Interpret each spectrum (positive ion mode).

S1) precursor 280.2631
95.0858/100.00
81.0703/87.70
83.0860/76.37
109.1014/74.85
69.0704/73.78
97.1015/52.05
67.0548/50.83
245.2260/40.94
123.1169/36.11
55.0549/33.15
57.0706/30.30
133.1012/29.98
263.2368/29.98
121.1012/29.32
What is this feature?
Fragments with one fitting formula: 123.1169 C9H15+, 109.1014 C8H13+, 97.1015 C7H13+, 95.0858 C7H11+, 83.0860 C6H11+, 81.0703 C6H9+, 69.0704 C5H9+, 67.0548 C5H7+, 57.0706 C4H9+, 55.0549 C4H7+. Retention 6.7 min.

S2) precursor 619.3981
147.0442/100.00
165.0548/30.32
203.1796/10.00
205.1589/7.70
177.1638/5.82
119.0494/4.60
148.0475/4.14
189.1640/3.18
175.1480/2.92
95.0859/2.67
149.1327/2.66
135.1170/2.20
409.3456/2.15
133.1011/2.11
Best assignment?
Not annotated. Retention 6.7 min.

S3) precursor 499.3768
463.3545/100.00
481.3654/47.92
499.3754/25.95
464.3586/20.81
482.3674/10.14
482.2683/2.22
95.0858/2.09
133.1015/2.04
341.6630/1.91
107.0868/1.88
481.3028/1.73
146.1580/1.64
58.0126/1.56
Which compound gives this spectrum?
Not annotated. Retention 6.8 min.

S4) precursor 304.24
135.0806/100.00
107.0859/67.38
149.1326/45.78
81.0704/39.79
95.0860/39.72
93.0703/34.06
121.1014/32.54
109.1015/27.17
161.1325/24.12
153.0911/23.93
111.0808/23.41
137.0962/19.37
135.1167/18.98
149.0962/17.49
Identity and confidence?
Fragments with one fitting formula: 161.1325 C12H17+, 149.1326 C11H17+, 149.0962 C10H13O+, 137.0962 C9H13O+, 135.0806 C9H11O+, 111.0808 C7H11O+, 109.1015 C8H13+, 107.0859 C8H11+, 95.0860 C7H11+, 93.0703 C7H9+, 81.0704 C6H9+. Retention 6.8 min.

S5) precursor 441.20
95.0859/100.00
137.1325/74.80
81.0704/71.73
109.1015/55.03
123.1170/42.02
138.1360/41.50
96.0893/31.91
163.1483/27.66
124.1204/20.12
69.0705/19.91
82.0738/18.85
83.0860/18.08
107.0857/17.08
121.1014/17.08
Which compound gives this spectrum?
Fragments with one fitting formula: 163.1483 C12H19+, 137.1325 C10H17+, 123.1170 C9H15+, 109.1015 C8H13+, 107.0857 C8H11+, 95.0859 C7H11+, 83.0860 C6H11+, 81.0704 C6H9+, 69.0705 C5H9+. Retention 6.8 min.

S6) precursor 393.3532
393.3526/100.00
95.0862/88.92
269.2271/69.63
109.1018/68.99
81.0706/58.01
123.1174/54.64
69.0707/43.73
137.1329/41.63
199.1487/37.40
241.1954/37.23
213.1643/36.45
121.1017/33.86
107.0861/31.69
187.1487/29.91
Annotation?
Fragments with one fitting formula: 137.1329 C10H17+, 123.1174 C9H15+, 109.1018 C8H13+, 107.0861 C8H11+, 95.0862 C7H11+, 81.0706 C6H9+. Retention 6.8 min.

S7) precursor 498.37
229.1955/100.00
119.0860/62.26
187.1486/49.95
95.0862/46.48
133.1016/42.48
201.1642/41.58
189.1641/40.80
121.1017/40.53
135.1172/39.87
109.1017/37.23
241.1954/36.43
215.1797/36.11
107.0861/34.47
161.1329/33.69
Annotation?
Fragments with one fitting formula: 161.1329 C12H17+, 133.1016 C10H13+, 119.0860 C9H11+, 109.1017 C8H13+, 107.0861 C8H11+, 95.0862 C7H11+. Retention 6.9 min.

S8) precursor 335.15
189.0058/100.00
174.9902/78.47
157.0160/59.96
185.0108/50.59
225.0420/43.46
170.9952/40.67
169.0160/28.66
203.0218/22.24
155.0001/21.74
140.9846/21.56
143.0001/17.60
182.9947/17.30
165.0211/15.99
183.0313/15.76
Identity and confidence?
Reads as nickel adduct ion (NiC16H27N3O+). Retention 6.9 min.

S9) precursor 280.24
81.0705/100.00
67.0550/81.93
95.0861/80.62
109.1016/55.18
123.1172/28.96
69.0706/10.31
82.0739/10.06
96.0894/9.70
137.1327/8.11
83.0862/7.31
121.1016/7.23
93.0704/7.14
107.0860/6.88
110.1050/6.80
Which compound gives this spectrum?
Fragments with one fitting formula: 137.1327 C10H17+, 123.1172 C9H15+, 109.1016 C8H13+, 107.0860 C8H11+, 95.0861 C7H11+, 93.0704 C7H9+, 83.0862 C6H11+, 81.0705 C6H9+, 69.0706 C5H9+, 67.0550 C5H7+. Retention 6.9 min.

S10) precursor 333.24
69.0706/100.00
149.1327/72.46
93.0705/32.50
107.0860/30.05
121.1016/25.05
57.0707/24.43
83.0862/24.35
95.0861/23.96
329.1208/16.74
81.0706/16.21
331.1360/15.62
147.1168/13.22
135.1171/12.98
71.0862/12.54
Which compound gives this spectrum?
Fragments with one fitting formula: 149.1327 C11H17+, 107.0860 C8H11+, 95.0861 C7H11+, 93.0705 C7H9+, 83.0862 C6H11+, 81.0706 C6H9+, 71.0862 C5H11+, 69.0706 C5H9+. Retention 6.9 min.

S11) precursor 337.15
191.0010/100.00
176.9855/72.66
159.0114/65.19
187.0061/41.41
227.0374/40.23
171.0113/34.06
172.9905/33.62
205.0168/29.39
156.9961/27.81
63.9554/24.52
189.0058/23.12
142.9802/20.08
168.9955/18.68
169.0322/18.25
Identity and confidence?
No annotation. Retention 6.9 min.

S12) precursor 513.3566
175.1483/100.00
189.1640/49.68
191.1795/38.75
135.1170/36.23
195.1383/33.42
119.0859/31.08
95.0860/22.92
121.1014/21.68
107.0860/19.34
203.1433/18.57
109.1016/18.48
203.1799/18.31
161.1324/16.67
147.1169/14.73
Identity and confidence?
Fragments with one fitting formula: 161.1324 C12H17+, 147.1169 C11H15+, 119.0859 C9H11+, 109.1016 C8H13+, 107.0860 C8H11+, 95.0860 C7H11+. Retention 6.9 min.

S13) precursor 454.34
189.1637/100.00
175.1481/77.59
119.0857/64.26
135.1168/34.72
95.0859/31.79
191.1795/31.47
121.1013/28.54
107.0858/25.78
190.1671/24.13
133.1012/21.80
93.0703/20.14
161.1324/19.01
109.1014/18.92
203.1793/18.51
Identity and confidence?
The ion is C30H45O3+. What was isolated is the M+1 isotope of that ion. Retention 6.9 min.

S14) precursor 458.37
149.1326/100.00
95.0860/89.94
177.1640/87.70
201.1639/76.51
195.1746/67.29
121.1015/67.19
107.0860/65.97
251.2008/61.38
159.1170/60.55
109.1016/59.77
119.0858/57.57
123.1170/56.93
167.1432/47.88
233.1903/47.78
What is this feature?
The ion is C30H49O3+. What was isolated is the M+1 isotope of that ion. Retention 6.9 min.

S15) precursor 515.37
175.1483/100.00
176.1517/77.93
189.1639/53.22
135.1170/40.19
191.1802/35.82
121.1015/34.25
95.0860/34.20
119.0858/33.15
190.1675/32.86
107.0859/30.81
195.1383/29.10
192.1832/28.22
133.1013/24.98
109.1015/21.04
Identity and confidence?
Fragments with one fitting formula: 133.1013 C10H13+, 119.0858 C9H11+, 109.1015 C8H13+, 107.0859 C8H11+, 95.0860 C7H11+. Retention 7.0 min.

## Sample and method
Organism: Euphorbiaceae
Acquired on: Q-Exactive Plus
Preparation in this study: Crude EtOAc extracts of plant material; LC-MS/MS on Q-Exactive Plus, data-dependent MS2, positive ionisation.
Extract: ethyl acetate
Setting: New Caledonia
Method: Q-Exactive Plus, ddMS2, positive mode
Material: plant crude extract
Data set: New Caledonian Euphorbiaceae part2
MassIVE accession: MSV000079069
